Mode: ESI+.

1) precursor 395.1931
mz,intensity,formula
60.0448,11,C2H6NO+
70.0655,68,C4H8N+
72.0811,47,C4H10N+
74.0605,8,C3H8NO+
84.0445,49,C4H6NO+
84.0810,9,C5H10N+
86.0965,40,C5H12N+
88.0392,8,C3H6NO2+
106.0500,10,C3H8NO3+
110.0718,9,C5H8N3+
116.0708,22,C5H10NO2+
120.0658,15,C4H10NO3+
120.0806,100,C8H10N+
126.0549,91,C6H8NO2+
130.0497,8,C5H8NO3+
136.0754,13,C8H10NO+
138.0551,14,C7H8NO2+
178.0500,9,C9H8NO3+
179.0343,12,
182.0447,26,C8H8NO4+
186.1237,52,C8H16N3O2+
196.0607,29,C9H10NO4+
200.1404,9,
204.0869,9,C8H14NO5+
205.0976,30,C11H13N2O2+
221.1288,23,C12H17N2O2+
231.1131,9,C13H15N2O2+
235.1075,34,C12H15N2O3+
242.1141,9,C10H16N3O4+
249.1228,8,C13H17N2O3+
260.1234,9,C10H18N3O5+
308.1580,12,
310.1832,69,
316.1033,8,
358.2066,14,
395.1889,51,C18H27N4O6+ precursor
-> Tentative composition C18H27N4O6+. A better scan would help confirm this. RT = 1.0 min.
Structure candidates for C18H26N4O6 [M+H]+, most likely first: Asn-Val-Tyr, CC(C)C(NC(=O)C(N)CC(N)=O)C(=O)NC(Cc1ccc(O)cc1)C(=O)O 0.33; other 0.67

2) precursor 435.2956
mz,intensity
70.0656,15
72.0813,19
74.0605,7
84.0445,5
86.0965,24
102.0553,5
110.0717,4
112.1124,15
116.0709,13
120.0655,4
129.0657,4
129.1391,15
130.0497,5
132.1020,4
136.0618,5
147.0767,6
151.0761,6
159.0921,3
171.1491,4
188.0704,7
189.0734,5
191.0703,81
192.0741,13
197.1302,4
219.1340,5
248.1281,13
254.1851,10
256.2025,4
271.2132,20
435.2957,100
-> Fragments with one fitting formula: 130.0497 C5H8NO3+, 129.1391 C7H17N2+, 129.0657 C5H9N2O2+, 116.0709 C5H10NO2+, 112.1124 C7H14N+, 102.0553 C4H8NO2+, 86.0965 C5H12N+, 84.0445 C4H6NO+, 74.0605 C3H8NO+, 72.0813 C4H10N+, 70.0656 C4H8N+. Possible markers: 86.0965 (leucine or isoleucine immonium), 70.0656 (proline immonium). Candidate ion formulas, none certain: C23H39N4O4+ (score 0.14, explains 92%). RT = 1.1 min

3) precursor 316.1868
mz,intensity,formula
60.0448,9,C2H6NO+
70.0654,100,C4H8N+
71.0687,5,
72.0811,7,C4H10N+
81.0337,5,C5H5O+
86.0965,36,C5H12N+
105.0334,7,C7H5O+
109.0284,50,C6H5O2+
116.0706,19,C5H10NO2+
132.1019,9,C6H14NO2+
149.0596,30,C9H9O2+
150.0630,4,
157.0972,67,C7H13N2O2+
162.0550,6,C9H8NO2+
185.0920,43,C8H13N2O3+
201.1239,6,C9H17N2O3+
229.1547,68,C11H21N2O3+
230.1576,10,
270.0748,6,
316.1858,21,C14H26N3O5+ precursor
-> Tentatively Ser-Pro-Ile, CCC(C)C(NC(=O)C1CCCN1C(=O)C(N)CO)C(=O)O or a related isomer (C14H25N3O5, [M+H]+). RT = 1.1 min.
Structure candidates for C14H25N3O5 [M+H]+, most likely first: Ser-Pro-Ile, CCC(C)C(NC(=O)C1CCCN1C(=O)C(N)CO)C(=O)O 0.53; Ser-Pro-Leu, CC(C)CC(NC(=O)C1CCCN1C(=O)C(N)CO)C(=O)O 0.10; other 0.37

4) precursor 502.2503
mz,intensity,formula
70.0654,66,C4H8N+
72.0810,14,C4H10N+
84.0443,5,C4H6NO+
86.0965,40,C5H12N+
87.0553,6,C3H7N2O+
116.0701,4,C5H10NO2+
140.0684,6,
157.0969,6,C7H13N2O2+
171.1123,7,C8H15N2O2+
177.0551,6,C10H9O3+
185.0920,19,C8H13N2O3+
187.0719,6,C7H11N2O4+
187.1076,100,C8H15N2O3+
203.1028,13,C8H15N2O4+
213.0865,13,C9H13N2O4+
228.1330,6,C10H18N3O3+
229.1177,7,C10H17N2O4+
256.1281,5,C11H18N3O4+
273.1170,6,C9H21O9+
274.1386,16,C11H20N3O5+
314.1314,6,C8H20N5O8+
363.7525,4,
395.1971,4,
-> Tentative composition C21H36N5O9+. This ion alone may not settle the call. RT = 1.1 min

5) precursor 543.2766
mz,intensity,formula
70.0654,91,C4H8N+
86.0966,32,C5H12N+
139.9311,4,
187.0713,8,
204.0978,21,C7H14N3O4+
212.1028,40,C9H14N3O3+
215.1394,5,C10H19N2O3+
238.1186,5,C11H16N3O3+
284.1231,16,C12H18N3O5+
301.1499,100,
302.1512,16,
-> Likely formula C23H38N6O9 ([M+H]+, ion C23H39N6O9+). RT = 1.1 min

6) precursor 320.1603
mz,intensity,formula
70.0654,100,C4H8N+
72.0810,13,C4H10N+
84.0445,5,C4H6NO+
86.0966,12,C5H12N+
102.0549,6,C4H8NO2+
104.0527,10,
116.0704,5,C5H10NO2+
120.0807,16,C8H10N+
125.0963,12,C8H13O+
130.0498,7,C5H8NO3+
143.1176,5,C7H15N2O+
146.0637,7,
148.0604,21,C5H10NO4+
173.1282,8,C8H17N2O2+
217.1338,29,C13H17N2O+
223.1084,11,C11H15N2O3+
245.1279,7,C14H17N2O2+
320.1594,9,C16H22N3O4+ precursor
-> [M+H]+ of C16H21N3O4; probably Pro-Phe-Gly, O=C(O)CNC(=O)C(Cc1ccccc1)NC(=O)C1CCCN1 or a near isomer. Likely class: Polypeptides. RT = 1.1 min.
Structure candidates for C16H21N3O4 [M+H]+, most likely first: Pro-Phe-Gly, O=C(O)CNC(=O)C(Cc1ccccc1)NC(=O)C1CCCN1 0.73; other 0.27

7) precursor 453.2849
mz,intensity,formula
70.0655,34,C4H8N+
72.0812,16,C4H10N+
74.0603,4,C3H8NO+
84.0810,4,C5H10N+
86.0965,14,C5H12N+
110.0713,100,C5H8N3+
116.0707,6,C5H10NO2+
120.0805,30,C8H10N+
136.0756,15,C8H10NO+
138.0654,4,C6H8N3O+
140.0681,15,C5H8N4O+•
164.1183,37,C9H14N3+
171.1500,5,C9H19N2O+
199.1441,4,C10H19N2O2+
209.1399,87,C10H17N4O+
210.1419,5,
213.1232,37,C10H17N2O3+
237.1346,86,C11H17N4O2+
238.1375,17,
264.0157,6,
288.0168,16,
306.0282,25,
318.1923,22,C16H24N5O2+
336.2022,14,C16H26N5O3+
348.0375,4,
386.3937,4,
453.2827,16,C21H37N6O5+ precursor
-> Likely formula C21H36N6O5 ([M+H]+, ion C21H37N6O5+). RT = 1.1 min.
Structure candidates for C21H36N6O5 [M+H]+, most likely first: CC(C)C(NC(=O)C(NC(=O)C(NC(=O)C(N)Cc1cnc[nH]1)C(C)C)C(C)C)C(=O)O (in silico) 0.16; other 0.84

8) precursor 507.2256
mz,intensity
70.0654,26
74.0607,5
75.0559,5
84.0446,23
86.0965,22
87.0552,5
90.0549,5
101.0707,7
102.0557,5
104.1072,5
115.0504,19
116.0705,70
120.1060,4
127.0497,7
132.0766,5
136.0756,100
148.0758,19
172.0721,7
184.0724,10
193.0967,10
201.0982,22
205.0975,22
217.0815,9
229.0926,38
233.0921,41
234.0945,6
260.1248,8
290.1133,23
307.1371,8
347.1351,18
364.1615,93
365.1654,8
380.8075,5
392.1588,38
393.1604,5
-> Fragments with one fitting formula: 127.0497 C5H7N2O2+, 116.0705 C5H10NO2+, 104.1072 C5H14NO+, 101.0707 C4H9N2O+, 87.0552 C3H7N2O+, 86.0965 C5H12N+, 84.0446 C4H6NO+, 75.0559 C2H7N2O+, 70.0654 C4H8N+. Possible markers: 84.0446 (glutamate or glutamine fragment), 70.0654 (proline immonium). RT = 1.1 min

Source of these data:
Sample origin: Mus musculus
MS platform: Q Exactive
Study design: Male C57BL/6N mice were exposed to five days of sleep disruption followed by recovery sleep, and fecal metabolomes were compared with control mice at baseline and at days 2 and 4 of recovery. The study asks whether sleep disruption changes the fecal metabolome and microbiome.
Run details: strain: C57BL/6N; material: feces; method: C18 UHPLC, Q Exactive, positive mode
Dataset: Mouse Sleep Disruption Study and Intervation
